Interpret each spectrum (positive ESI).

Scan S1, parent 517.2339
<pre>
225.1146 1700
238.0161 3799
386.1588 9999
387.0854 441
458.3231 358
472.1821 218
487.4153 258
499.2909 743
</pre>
Ranked ion formulas (unconfirmed): C27H37N2O6S+, score 0.12. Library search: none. Retention time: 777 s.

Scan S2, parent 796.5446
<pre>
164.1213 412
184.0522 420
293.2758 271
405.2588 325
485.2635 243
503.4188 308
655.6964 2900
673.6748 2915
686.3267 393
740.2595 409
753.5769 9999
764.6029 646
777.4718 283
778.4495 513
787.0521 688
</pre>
Best ion formula, uncertain: C44H79NO9P+. This scan alone may not settle the call. Retention time: 2800 s.

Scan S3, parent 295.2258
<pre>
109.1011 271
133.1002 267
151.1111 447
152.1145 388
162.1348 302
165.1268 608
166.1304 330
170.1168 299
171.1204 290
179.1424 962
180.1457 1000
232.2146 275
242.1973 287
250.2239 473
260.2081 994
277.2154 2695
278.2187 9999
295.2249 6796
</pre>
Ion C18H31O3+, likely [M+H]+ of C18H30O3; structure open. Some main peaks are unassigned, so the spectrum may be mixed. Retention time: 456 s.

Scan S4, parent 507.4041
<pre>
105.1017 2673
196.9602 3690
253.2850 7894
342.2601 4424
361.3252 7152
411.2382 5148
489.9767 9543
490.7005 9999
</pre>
Best ion formula, uncertain: C30H53N2O4+. What was isolated is the M+2 isotope of that ion. Retention time: 2668 s.

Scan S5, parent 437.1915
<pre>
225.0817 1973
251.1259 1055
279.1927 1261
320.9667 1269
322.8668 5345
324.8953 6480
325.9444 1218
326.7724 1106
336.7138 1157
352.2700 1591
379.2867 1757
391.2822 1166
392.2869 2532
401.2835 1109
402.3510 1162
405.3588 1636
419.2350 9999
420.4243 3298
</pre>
Best ion formula, uncertain: C24H30NaO6+. Another ion of the same compound would help confirm this. Retention time: 493 s.

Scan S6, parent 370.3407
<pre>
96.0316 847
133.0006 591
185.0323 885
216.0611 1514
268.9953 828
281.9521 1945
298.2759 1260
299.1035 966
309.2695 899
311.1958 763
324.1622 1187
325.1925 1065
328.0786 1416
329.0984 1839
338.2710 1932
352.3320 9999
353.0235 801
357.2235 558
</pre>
Mass differences fit H2O to 352.3320. Ranked ion formulas (unconfirmed): C21H44N3O2+, score 0.26. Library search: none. Retention time: 1169 s.

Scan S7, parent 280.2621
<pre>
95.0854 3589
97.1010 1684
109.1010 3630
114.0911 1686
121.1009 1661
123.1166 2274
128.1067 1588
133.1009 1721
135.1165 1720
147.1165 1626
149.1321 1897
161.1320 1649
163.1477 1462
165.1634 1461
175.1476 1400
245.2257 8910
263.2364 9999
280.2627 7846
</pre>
Ion C18H34NO+, likely [M+H]+ of C18H33NO; structure open. Retention time: 2642 s.
Fragment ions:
m/z 280.2627 C18H34NO+ (precursor)
m/z 263.2364 C18H31O+
m/z 245.2257 C18H29+
m/z 165.1634 C12H21+
m/z 163.1477 C12H19+
m/z 149.1321 C11H17+
m/z 147.1165 C11H15+
m/z 135.1165 C10H15+
m/z 133.1009 C10H13+
m/z 128.1067 C7H14NO+
m/z 123.1166 C9H15+
m/z 121.1009 C9H13+
m/z 114.0911 C6H12NO+
m/z 109.1010 C8H13+
m/z 97.1010 C7H13+
m/z 95.0854 C7H11+

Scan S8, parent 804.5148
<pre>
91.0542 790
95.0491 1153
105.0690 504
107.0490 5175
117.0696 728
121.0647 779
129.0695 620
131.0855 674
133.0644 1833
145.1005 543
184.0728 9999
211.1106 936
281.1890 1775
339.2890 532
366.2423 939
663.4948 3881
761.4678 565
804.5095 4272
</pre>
Small ions: 145.1005 C11H13+, 131.0855 C10H11+, 129.0695 C10H9+, 121.0647 C8H9O+, 117.0696 C9H9+, 107.0490 C7H7O+, 105.0690 C8H9+, 95.0491 C6H7O+, 91.0542 C7H7+. Formula: undetermined. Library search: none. Retention time: 2491 s.

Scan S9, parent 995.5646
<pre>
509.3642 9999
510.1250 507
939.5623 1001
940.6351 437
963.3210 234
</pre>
Best ion formula, uncertain: C58H86NaO8P2+. Another ion of the same compound would help confirm this. Retention time: 877 s.

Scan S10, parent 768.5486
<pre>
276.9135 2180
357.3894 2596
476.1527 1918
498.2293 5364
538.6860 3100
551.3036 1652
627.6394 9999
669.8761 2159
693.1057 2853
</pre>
Best ion formula, uncertain: C43H79NO8P+. This scan alone may not settle the call. Retention time: 3289 s.

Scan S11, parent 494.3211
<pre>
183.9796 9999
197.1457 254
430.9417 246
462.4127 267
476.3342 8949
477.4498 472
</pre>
Best ion formula, uncertain: C24H49NO7P+. This scan alone may not settle the call. Retention time: 792 s.

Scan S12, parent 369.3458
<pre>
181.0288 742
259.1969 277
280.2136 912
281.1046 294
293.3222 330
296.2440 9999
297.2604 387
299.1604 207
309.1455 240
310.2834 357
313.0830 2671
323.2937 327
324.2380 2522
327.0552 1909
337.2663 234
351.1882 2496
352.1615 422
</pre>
Ranked ion formulas (unconfirmed): C22H45N2O2+, score 0.10. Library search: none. Retention time: 735 s.

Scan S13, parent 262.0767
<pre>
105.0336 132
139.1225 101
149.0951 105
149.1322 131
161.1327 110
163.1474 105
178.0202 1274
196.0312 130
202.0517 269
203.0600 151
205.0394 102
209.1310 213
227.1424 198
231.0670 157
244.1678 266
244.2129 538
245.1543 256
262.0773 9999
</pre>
Formula: undetermined. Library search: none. Retention time: 409 s.

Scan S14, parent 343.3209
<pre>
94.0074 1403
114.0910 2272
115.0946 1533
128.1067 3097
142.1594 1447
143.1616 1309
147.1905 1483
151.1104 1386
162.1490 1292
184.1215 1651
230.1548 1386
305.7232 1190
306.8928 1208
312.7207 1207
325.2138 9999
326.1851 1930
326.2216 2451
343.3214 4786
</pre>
Small ions: 142.1594 C9H20N+, 128.1067 C7H14NO+, 114.0910 C6H12NO+. Formula: undetermined. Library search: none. Retention time: 623 s.

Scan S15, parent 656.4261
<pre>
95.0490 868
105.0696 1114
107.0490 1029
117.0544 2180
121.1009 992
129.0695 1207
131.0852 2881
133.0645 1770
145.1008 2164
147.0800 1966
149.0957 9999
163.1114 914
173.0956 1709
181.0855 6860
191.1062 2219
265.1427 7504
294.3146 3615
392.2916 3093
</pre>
Ranked ion formulas (unconfirmed): C35H63NO8P+, score 0.59. The first would be C35H62NO8P as [M+H]+. If C35H63NO8P+: fragments: 392.2916 C20H43NO4P+, 294.3146 C20H40N+, 265.1427 C15H21O4+, 191.1062 C12H15O2+, 181.0855 C10H13O3+, 173.0956 C12H13O+, 163.1114 C11H15O+, 149.0957 C10H13O+, 147.0800 C10H11O+, 145.1008 C11H13+, 133.0645 C9H9O+, 131.0852 C10H11+, 129.0695 C10H9+, 121.1009 C9H13+, 117.0544 C5H9O3+, 107.0490 C7H7O+, 105.0696 C8H9+, 95.0490 C6H7O+. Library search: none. Retention time: 1789 s.

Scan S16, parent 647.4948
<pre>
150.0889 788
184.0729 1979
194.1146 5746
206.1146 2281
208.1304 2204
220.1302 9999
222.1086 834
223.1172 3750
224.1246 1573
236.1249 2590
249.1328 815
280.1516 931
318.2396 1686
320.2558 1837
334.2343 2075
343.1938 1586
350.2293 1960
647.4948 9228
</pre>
Best ion formula, uncertain: C36H68N2NaO6+. Retention time: 1313 s.
Fragment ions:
m/z 647.4948 C36H68N2NaO6+ (precursor)
m/z 350.2293 C18H33NNaO4+
m/z 334.2343 C18H33NNaO3+
m/z 320.2558 C18H35NNaO2+
m/z 318.2396 C18H33NNaO2+
m/z 280.1516 C13H23NNaO4+
m/z 249.1328 C11H21O6+
m/z 236.1249 C11H19NNaO3+
m/z 224.1246 C10H19NNaO3+
m/z 223.1172 C9H19O6+
m/z 222.1086 C10H17NNaO3+
m/z 220.1302 C11H19NNaO2+
m/z 208.1304 C10H19NNaO2+
m/z 206.1146 C10H17NNaO2+
m/z 194.1146 C9H17NNaO2+
m/z 150.0889 C7H13NNaO+

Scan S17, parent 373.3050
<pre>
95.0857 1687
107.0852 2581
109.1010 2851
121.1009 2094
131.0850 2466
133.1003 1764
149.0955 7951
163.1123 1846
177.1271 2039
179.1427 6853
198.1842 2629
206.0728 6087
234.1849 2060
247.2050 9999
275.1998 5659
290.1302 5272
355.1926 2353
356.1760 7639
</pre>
Small ions: 149.0955 C10H13O+, 133.1003 C10H13+, 131.0850 C10H11+, 121.1009 C9H13+, 109.1010 C8H13+, 107.0852 C8H11+, 95.0857 C7H11+. Formula: undetermined. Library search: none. Retention time: 536 s.

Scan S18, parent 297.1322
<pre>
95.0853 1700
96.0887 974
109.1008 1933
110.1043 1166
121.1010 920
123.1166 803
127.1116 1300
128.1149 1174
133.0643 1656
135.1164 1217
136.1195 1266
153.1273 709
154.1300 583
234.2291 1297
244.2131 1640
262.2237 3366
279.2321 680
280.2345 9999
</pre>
Small ions: 153.1273 C10H17O+, 135.1164 C10H15+, 127.1116 C8H15O+, 123.1166 C9H15+, 121.1010 C9H13+, 109.1008 C8H13+, 95.0853 C7H11+. Formula: undetermined. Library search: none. Retention time: 455 s.

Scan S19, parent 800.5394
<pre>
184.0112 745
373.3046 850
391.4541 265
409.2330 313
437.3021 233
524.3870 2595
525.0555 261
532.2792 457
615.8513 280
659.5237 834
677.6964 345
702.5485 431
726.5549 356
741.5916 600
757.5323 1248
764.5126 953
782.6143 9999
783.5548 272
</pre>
Best ion formula, uncertain: C43H79NO10P+. Some main peaks are unassigned, so the spectrum may be mixed. Retention time: 2025 s.

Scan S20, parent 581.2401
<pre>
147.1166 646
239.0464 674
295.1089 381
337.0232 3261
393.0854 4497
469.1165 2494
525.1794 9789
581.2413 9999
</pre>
Mass differences fit C4H8 to 525.1794. Small ions: 147.1166 C11H15+. Ranked ion formulas (unconfirmed): C29H43O8P2+, score 0.19. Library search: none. Retention time: 1368 s.

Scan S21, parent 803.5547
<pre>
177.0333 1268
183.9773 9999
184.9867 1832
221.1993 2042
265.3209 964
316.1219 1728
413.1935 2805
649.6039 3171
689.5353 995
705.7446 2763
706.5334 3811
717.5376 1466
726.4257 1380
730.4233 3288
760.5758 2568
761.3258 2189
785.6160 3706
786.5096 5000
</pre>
Best ion formula, uncertain: C48H73N4O6+. What was isolated is the M+2 isotope of that ion. Retention time: 2677 s.

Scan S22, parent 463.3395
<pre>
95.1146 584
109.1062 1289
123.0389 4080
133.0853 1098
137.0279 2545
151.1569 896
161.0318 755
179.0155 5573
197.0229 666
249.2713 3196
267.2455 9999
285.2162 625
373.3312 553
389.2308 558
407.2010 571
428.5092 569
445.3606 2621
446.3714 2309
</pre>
Best ion formula, uncertain: C28H47O5+. Some main peaks are unassigned, so the spectrum may be mixed. Retention time: 1409 s.

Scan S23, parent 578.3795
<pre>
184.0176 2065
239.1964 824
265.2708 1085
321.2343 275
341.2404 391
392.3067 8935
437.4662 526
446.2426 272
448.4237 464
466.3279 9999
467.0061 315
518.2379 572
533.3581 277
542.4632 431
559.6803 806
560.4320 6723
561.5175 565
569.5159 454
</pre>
Ion C29H57NO8P+, likely [M+H]+ of C29H56NO8P; structure open. This scan alone may not settle the call. Retention time: 1619 s.
Fragment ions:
m/z 466.3279 C23H49NO6P+
m/z 392.3067 C28H40O+•

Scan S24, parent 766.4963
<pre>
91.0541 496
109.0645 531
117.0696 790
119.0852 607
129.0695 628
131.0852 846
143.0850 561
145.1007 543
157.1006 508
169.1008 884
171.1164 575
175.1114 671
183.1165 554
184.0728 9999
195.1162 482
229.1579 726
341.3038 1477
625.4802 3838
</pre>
Best ion formula, uncertain: C42H73NO9P+. Class: Glycerophospholipids. Retention time: 2251 s.
Fragment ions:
m/z 625.4802 C40H65O5+
m/z 341.3038 C21H41O3+
m/z 229.1579 C16H21O+
m/z 195.1162 C15H15+
m/z 184.0728 C5H15NO4P+
m/z 183.1165 C14H15+
m/z 175.1114 C12H15O+
m/z 171.1164 C13H15+
m/z 169.1008 C13H13+
m/z 157.1006 C12H13+
m/z 145.1007 C11H13+
m/z 143.0850 C11H11+
m/z 131.0852 C10H11+
m/z 129.0695 C10H9+
m/z 119.0852 C9H11+
m/z 117.0696 C9H9+
m/z 109.0645 C7H9O+
m/z 91.0541 C7H7+

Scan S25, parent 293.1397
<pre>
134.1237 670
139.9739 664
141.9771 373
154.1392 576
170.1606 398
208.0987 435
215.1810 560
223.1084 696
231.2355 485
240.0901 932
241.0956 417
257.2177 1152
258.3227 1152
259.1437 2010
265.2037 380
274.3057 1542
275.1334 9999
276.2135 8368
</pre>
Ion formula C16H22ClN2O+; adduct and structure open. This scan alone may not settle the call. Retention time: 407 s.

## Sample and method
Organism or sample type: Mus musculus
Instrument: LTQ Orbitrap Velos
Study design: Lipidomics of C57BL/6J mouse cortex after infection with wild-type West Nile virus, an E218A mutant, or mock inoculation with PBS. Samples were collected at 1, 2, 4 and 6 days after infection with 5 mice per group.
Time: 6 days
Strain: C57BL/6J
Method: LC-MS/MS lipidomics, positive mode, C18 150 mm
Material: brain cortex
Treatment: West Nile virus E218A mutant
Extract: MPLEx chloroform/methanol, lipid phase
Dataset: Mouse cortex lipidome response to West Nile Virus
